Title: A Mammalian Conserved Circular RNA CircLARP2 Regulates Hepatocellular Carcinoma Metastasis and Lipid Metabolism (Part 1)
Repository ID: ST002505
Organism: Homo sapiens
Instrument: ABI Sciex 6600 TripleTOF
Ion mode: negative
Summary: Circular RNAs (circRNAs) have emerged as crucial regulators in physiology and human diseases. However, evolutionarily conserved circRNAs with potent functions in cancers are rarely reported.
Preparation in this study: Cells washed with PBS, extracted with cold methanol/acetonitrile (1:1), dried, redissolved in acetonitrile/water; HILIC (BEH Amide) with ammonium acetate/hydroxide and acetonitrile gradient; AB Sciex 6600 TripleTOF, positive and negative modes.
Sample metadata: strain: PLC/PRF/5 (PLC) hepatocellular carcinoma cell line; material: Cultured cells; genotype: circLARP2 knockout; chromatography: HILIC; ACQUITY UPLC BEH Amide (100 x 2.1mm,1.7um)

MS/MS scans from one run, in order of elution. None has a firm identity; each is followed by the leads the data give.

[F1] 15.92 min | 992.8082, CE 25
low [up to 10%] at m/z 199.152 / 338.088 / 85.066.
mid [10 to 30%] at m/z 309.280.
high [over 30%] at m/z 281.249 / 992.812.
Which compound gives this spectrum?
Tentatively CCCCCCCCC=CCCCCCCCC(=O)NCCOP(=O)(O)OCC(COC=CCCCCCCCCCCCCCCCC)OC(=O)CCCCC=CCCCCCCCCCCC or a related isomer (C59H112NO8P, [M-H]-). Estimated probability 0.51.

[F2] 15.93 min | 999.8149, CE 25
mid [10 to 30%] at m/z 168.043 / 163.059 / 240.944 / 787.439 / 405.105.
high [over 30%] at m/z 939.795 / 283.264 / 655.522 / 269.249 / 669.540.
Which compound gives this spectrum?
C57H112N2O9P-; most likely C56H111N2O7P as [M+HCOO]-. No structure assigned. Estimated probability 0.79.
Ranked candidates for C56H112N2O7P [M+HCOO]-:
- 7% CCCCCCCCCCCCCC=CC(OC(=O)CCCCCCCCCCCCCCCC)C(COP(=O)(O)OCC[N+](C)(C)C)NC(=O)CCCCCCCCCCCCCCC
- 6% CCCCCCCCCCCCC=CC(OC(=O)CCCCCCCCCCCCCCCCC)C(COP(=O)(O)OCC[N+](C)(C)C)NC(=O)CCCCCCCCCCCCCCC
- 4% CCCCCCCCCCCCC=CC(OC(=O)CCCCCCCCCCCCCCCC)C(COP(=O)(O)OCC[N+](C)(C)C)NC(=O)CCCCCCCCCCCCCCCC
- 83% none of these

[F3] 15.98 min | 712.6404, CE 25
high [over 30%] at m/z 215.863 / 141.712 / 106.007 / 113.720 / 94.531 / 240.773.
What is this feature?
Ion formula probably C44H87ClNO3-. This ion alone may not settle the call. Much of the strong signal is not assigned to this ion.

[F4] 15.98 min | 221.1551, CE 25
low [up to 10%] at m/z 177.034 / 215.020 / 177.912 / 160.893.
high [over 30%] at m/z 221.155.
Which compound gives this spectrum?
Composition C14H21O2-; not identified further. Possibly formed in the source.

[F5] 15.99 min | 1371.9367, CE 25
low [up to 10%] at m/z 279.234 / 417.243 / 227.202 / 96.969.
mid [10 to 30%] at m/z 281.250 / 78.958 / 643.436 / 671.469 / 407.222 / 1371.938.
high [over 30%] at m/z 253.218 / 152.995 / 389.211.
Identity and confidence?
Ion formula probably C75H137O17P2-. Estimated probability 0.61.

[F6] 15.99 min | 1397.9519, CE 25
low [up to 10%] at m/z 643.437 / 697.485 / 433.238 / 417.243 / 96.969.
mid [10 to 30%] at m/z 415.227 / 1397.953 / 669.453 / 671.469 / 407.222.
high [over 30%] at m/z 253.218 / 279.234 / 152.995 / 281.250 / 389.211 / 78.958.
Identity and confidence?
A weak lead: CL 68:5, C77H140O17P2, [M-H]-. This scan alone may not settle the call. Estimated probability 0.50.

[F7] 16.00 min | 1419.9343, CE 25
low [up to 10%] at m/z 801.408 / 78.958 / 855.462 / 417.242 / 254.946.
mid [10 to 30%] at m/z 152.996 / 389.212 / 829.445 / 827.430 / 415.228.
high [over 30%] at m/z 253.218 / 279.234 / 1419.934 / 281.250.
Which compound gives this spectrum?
A weak lead: CL 68:5, C77H140O17P2, [M+Na-2H]-. This ion alone may not settle the call. Estimated probability 0.50.

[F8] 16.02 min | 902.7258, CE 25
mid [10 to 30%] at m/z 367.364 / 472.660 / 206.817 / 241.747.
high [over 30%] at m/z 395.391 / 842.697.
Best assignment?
Ion formula probably C51H101NO9P-. This scan alone may not settle the call.
